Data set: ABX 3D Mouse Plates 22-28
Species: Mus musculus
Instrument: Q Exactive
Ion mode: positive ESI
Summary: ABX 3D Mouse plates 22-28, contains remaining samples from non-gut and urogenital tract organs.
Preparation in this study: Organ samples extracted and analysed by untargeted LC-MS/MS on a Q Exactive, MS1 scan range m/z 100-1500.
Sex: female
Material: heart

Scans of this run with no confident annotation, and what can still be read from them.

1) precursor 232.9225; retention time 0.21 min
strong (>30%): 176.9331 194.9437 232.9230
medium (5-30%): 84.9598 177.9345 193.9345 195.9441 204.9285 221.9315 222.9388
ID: Likely inorganic or metal-containing ion. Estimated probability 0.80.

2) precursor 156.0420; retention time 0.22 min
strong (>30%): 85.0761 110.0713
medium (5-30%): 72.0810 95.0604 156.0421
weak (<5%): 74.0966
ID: Likely inorganic or metal-containing ion. This scan alone may not settle the call. Estimated probability 0.78.

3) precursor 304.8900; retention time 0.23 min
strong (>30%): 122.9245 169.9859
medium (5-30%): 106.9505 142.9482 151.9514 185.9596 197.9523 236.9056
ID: Likely inorganic or metal-containing ion. Estimated probability 0.80.

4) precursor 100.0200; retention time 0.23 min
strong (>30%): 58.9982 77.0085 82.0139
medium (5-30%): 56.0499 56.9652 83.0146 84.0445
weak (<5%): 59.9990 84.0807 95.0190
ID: No annotation.

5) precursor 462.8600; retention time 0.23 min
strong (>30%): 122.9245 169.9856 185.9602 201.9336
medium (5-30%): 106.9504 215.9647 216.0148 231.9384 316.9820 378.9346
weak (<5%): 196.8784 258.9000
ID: Likely inorganic or metal-containing ion. Estimated probability 0.80.

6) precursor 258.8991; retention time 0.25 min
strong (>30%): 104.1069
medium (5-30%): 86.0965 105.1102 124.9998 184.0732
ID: Unassigned.

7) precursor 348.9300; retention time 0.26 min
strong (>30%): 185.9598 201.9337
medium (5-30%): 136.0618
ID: Likely inorganic or metal-containing ion. Estimated probability 0.80.

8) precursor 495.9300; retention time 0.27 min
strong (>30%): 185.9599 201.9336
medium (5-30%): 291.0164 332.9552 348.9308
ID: Likely inorganic or metal-containing ion. Estimated probability 0.80.

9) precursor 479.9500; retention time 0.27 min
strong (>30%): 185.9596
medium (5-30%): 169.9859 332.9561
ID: Likely inorganic or metal-containing ion. Estimated probability 0.80.

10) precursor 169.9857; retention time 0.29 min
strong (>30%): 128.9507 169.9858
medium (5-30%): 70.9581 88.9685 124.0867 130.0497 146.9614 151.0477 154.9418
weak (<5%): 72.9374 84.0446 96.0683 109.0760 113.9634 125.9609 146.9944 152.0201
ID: Likely inorganic or metal-containing ion. Estimated probability 0.80.

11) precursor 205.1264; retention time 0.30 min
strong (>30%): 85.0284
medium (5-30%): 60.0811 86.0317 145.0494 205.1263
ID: Composition C9H18NO4+; not identified further. Class: Carboxylic acids and derivatives. What was isolated is the M+1 isotope of that ion. Estimated probability 0.98.

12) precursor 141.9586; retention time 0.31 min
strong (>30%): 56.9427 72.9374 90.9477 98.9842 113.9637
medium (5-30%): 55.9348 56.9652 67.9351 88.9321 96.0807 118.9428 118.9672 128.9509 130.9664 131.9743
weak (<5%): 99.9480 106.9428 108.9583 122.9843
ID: Likely inorganic or metal-containing ion. Estimated probability 0.80.

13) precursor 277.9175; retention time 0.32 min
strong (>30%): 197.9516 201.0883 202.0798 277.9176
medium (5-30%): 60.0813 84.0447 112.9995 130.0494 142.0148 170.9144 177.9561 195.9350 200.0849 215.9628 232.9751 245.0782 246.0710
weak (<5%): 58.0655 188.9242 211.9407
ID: Likely inorganic or metal-containing ion. This scan alone may not settle the call. Estimated probability 0.78.

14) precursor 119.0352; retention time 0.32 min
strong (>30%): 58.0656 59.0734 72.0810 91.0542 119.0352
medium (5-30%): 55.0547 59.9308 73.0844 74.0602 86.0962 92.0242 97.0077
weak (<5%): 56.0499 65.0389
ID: Composition C5H3N4+; not identified further. This ion alone may not settle the call.

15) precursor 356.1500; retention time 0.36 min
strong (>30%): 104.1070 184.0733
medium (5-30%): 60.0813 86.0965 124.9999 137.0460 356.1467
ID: Candidate ion formulas, none certain: C20H22NO5+ (score 0.83, explains 77%); C15H27NNaO5S+ (score 0.17, explains 84%). If right, neutral C20H21NO5, [M+H]+. Assuming C20H22NO5+: fragments: 104.1070 C5H14NO+, 86.0965 C5H12N+, 60.0813 C3H10N+.

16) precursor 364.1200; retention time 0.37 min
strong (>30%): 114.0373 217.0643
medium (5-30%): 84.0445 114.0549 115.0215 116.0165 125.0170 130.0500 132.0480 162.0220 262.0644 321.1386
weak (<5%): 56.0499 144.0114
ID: Fragments with one fitting formula: 130.0500 C5H8NO3+, 114.0549 C5H8NO2+, 84.0445 C4H6NO+.

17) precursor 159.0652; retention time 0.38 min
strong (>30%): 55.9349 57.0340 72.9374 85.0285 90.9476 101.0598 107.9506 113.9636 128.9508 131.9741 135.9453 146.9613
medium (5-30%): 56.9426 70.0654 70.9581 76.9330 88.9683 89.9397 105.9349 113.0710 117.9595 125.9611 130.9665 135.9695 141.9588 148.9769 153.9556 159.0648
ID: Fragments with one fitting formula: 113.0710 C5H9N2O+, 101.0598 C5H9O2+, 85.0285 C4H5O2+, 57.0340 C3H5O+.

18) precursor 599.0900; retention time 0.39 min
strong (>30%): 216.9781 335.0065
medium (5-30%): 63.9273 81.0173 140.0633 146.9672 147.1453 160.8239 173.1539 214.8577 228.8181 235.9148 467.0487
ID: Losses from the precursor: C5H8O4 to 467.0487. Fragments with one fitting formula: 173.1539 C10H21O2+.

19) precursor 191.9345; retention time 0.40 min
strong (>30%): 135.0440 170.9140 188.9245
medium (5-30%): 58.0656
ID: Likely inorganic or metal-containing ion. This scan alone may not settle the call. Estimated probability 0.77.
